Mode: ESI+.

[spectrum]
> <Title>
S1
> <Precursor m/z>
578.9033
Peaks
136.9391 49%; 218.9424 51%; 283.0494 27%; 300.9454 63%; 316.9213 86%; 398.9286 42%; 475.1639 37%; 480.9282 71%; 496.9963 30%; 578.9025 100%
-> Reads as inorganic or metal-containing ion. Estimated probability 0.80. tR 29 s.

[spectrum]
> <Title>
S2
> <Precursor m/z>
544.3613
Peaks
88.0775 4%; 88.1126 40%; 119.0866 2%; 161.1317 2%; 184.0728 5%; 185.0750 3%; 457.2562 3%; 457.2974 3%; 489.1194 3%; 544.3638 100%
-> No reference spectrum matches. Tentative formulas, best first: C32H50NO6+ 0.20. Low-mass fragments fit 119.0866 C9H11+, 88.1126 C5H14N+. tR 57 s.

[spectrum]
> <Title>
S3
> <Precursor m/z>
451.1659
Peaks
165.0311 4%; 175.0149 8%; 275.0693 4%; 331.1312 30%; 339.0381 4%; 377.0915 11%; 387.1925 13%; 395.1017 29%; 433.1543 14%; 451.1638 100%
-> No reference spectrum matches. Formula: undetermined. Precursor loses H2O to 433.1543, C4H8 to 395.1017. tR 51 s.

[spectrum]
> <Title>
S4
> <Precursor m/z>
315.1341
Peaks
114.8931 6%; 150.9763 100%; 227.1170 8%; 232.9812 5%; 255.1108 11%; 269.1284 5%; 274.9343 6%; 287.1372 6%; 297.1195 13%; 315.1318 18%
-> Tentative composition C17H19N2O4+. A better scan would help confirm this. Much of the strong signal is not assigned to this ion. tR 23 s.

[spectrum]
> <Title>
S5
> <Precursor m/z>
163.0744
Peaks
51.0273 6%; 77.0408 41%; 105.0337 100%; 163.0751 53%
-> Tentative composition C10H11O2+. May be an in-source fragment. Estimated probability 0.83. tR 60 s.
Fragment ions: 105.0337: C7H5O+ (C3H6O lost) | 163.0751: C10H11O2+ (precursor)

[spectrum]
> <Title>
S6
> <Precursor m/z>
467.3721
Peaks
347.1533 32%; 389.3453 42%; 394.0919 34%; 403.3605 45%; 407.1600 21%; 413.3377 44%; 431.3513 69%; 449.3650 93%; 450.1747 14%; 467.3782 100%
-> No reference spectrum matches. Formula: undetermined. Precursor loses 2 H2O to 431.3513, 3 H2O to 413.3377. tR 62 s.

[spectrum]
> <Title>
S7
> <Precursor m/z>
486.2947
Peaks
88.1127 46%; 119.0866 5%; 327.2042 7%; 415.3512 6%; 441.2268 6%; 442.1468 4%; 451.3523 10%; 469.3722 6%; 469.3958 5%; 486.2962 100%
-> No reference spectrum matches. Tentative formulas, best first: C27H40N3O5+ 0.29. Low-mass fragments fit 119.0866 C9H11+, 88.1127 C5H14N+. tR 62 s.

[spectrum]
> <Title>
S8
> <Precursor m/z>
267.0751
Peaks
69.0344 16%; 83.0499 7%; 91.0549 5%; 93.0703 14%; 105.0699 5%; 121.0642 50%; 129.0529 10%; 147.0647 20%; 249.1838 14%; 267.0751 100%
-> Tentative composition C13H12N2NaO3+. The call may need more than this one scan. Estimated probability 0.52. tR 33 s.
Candidates for C13H12N2O3 [M+Na]+, with the chance of each: Indolyl-3-acryloylglycine, O=C(O)CNC(=O)C=Cc1c[nH]c2ccccc12, p=0.08 | 2-[3-(1H-indol-2-yl)prop-2-enoylamino]acetic acid, O=C(O)CNC(=O)C=Cc1cc2ccccc2[nH]1, p=0.08 | something else, p=0.84
Fragment ions: 69.0344: C4H5O+ | 83.0499: C5H7O+ | 91.0549: C7H7+ | 93.0703: C7H9+ | 105.0699: C8H9+ | 121.0642: C8H9O+ | 267.0751: C13H12N2NaO3+ (precursor)

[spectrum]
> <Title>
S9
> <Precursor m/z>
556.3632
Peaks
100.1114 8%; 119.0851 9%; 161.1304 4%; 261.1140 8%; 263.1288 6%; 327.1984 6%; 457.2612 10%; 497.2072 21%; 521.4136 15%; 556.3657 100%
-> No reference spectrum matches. Formula: undetermined. Low-mass fragments fit 100.1114 C6H14N+. tR 62 s.

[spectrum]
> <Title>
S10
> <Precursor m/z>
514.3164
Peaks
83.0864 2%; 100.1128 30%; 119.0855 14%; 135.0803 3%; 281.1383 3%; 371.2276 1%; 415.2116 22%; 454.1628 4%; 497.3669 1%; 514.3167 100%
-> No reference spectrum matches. Tentative formulas, best first: C30H44NO6+ 0.37. Low-mass fragments fit 119.0855 C9H11+, 100.1128 C6H14N+, 83.0864 C6H11+. tR 47 s.

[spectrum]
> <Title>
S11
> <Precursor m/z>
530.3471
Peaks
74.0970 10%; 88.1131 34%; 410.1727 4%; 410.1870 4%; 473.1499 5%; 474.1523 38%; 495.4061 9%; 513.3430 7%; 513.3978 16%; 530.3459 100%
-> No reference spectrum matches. Formula: undetermined. Low-mass fragments fit 88.1131 C5H14N+, 74.0970 C4H12N+. tR 62 s.

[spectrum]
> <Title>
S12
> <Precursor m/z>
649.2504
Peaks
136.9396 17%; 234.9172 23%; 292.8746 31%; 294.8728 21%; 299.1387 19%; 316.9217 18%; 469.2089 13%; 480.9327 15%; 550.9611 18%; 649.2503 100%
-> The ion is C33H37N4O10+. A better scan would help confirm this. tR 24 s.

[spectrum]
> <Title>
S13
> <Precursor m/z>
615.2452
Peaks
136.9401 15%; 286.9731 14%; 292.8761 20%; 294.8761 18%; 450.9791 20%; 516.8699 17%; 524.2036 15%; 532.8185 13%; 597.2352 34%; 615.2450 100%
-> Tentative composition C33H35N4O8+. tR 24 s.

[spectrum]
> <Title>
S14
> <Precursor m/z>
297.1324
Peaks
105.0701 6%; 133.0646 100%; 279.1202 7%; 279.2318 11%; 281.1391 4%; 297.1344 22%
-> Tentative composition C15H21O6+. The call may need more than this one scan. Estimated probability 0.56. tR 43 s.
Fragment ions: 105.0701: C8H9+ | 133.0646: C9H9O+ | 279.1202: C15H19O5+ (H2O lost) | 297.1344: C15H21O6+ (precursor)

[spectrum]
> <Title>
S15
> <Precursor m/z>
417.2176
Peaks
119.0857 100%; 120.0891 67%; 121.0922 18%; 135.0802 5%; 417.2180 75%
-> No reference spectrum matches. Tentative formulas, best first: C26H29N2O3+ 0.58. If right, neutral C26H28N2O3, [M+H]+. If C26H29N2O3+: fragments: 135.0802 C9H11O+, 119.0857 C9H11+. tR 46 s.

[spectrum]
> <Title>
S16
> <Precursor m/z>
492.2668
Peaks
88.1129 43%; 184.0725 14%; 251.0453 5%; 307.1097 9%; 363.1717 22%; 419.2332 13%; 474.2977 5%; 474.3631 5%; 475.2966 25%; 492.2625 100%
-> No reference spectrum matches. Formula: undetermined. Low-mass fragments fit 88.1129 C5H14N+. tR 59 s.

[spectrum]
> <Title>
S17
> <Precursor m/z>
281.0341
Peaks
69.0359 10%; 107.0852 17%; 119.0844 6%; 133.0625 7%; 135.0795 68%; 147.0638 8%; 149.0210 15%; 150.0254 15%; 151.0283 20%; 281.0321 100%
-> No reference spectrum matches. Tentative formulas, best first: C10H9N4O4S+ 0.23. tR 27 s.

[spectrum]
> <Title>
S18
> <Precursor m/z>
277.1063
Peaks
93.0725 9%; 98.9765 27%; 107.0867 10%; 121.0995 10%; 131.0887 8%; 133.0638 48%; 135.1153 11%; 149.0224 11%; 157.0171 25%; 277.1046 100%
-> Tentative composition C15H17O5+. tR 43 s.

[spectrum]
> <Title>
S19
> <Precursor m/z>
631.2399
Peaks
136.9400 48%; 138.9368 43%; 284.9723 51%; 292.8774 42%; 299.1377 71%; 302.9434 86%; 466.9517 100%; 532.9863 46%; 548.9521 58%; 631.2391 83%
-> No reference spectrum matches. Formula: undetermined. tR 24 s.

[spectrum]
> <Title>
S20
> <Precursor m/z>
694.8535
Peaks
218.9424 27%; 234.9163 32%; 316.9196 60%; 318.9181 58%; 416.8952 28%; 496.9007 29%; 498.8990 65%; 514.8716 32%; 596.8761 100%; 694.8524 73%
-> Reads as inorganic or metal-containing ion. Estimated probability 0.80. tR 26 s.

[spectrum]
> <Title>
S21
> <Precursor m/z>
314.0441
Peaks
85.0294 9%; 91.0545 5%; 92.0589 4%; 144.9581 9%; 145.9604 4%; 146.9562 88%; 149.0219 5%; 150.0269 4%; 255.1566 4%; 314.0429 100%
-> Reads as inorganic or metal-containing ion. Estimated probability 0.80. tR 31 s.

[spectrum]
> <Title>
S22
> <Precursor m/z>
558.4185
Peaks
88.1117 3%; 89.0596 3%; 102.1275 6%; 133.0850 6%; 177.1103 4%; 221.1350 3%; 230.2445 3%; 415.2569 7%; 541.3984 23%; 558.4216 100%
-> Tentative composition C27H60NO10+. Estimated probability 0.66. tR 57 s.
Fragment ions: 89.0596: C4H9O2+ | 133.0850: C6H13O3+ | 415.2569: C18H39O10+ | 541.3984: C27H57O10+ (NH3 lost) | 558.4216: C27H60NO10+ (precursor)

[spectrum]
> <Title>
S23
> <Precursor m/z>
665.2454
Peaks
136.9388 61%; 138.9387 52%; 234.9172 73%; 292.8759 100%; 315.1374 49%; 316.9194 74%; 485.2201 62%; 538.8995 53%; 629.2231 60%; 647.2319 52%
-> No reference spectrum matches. Formula: undetermined. Precursor loses H2O to 647.2319, 2 H2O to 629.2231. tR 24 s.

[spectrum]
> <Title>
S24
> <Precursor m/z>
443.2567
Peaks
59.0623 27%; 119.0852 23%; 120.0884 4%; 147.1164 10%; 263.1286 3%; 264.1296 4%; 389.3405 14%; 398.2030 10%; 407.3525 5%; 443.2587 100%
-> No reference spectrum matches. Formula: undetermined. Low-mass fragments fit 147.1164 C11H15+, 119.0852 C9H11+. tR 59 s.

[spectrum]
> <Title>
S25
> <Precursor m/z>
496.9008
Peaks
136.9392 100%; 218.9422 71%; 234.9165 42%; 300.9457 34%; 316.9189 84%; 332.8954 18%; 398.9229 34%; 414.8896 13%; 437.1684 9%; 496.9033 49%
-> Reads as inorganic or metal-containing ion. Estimated probability 0.80. tR 29 s.

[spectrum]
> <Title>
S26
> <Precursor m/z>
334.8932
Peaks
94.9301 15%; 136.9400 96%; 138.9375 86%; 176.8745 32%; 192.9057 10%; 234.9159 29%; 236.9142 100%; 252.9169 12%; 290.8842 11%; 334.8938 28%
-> Reads as inorganic or metal-containing ion. Estimated probability 0.80. tR 28 s.

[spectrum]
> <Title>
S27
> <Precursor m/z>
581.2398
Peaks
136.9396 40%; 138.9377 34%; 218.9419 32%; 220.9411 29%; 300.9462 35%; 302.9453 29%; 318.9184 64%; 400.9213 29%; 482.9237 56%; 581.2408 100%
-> Tentative composition C33H33N4O6+. A better scan would help confirm this. Much of the strong signal is not assigned to this ion. tR 23 s.

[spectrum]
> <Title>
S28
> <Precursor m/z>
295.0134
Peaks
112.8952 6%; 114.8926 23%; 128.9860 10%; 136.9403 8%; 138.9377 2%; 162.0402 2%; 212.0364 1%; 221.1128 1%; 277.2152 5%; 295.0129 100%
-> Reads as inorganic or metal-containing ion. Estimated probability 0.80. tR 28 s.

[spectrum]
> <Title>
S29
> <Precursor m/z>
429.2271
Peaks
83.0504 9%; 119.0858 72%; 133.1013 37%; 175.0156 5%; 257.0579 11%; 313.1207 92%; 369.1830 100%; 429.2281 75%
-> Ion C25H33O6+, likely [M+H]+ of C25H32O6; structure open. Estimated probability 0.72. tR 51 s.
Candidates for C25H32O6 [M+H]+, with the chance of each: Cc1ccc(C2OC3COC(c4ccc(C(C)C)cc4)OC3C(C(O)CO)O2)cc1C, p=0.12 | Cc1ccc(C2OCC3OC(c4ccc(C(C)C)cc4)OC(C(O)CO)C3O2)cc1C, p=0.06 | something else, p=0.82
Fragment ions: 83.0504: C5H7O+ | 119.0858: C9H11+ | 133.1013: C10H13+ | 313.1207: C22H17O2+ | 429.2281: C25H33O6+ (precursor)

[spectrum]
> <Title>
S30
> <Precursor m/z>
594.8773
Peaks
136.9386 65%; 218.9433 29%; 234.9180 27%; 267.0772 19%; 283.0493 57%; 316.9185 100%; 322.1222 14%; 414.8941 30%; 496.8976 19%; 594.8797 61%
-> Reads as inorganic or metal-containing ion. A better scan would help confirm this. Estimated probability 0.78. tR 29 s.

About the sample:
Source: Homo sapiens
Preparation in this study: Serum lipid extraction.
Study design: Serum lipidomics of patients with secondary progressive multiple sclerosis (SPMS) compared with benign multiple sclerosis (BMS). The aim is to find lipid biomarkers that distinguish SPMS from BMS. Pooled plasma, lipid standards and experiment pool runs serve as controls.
Sample: method: LC-QTOF positive mode; clinical group: secondary progressive multiple sclerosis; material: serum
Project: Metabolomics Workbench ST000688 - GNPS - Biomarkers for different types of Multiple Scelerosis (MS) (BMS vs SPMS lipidomics)
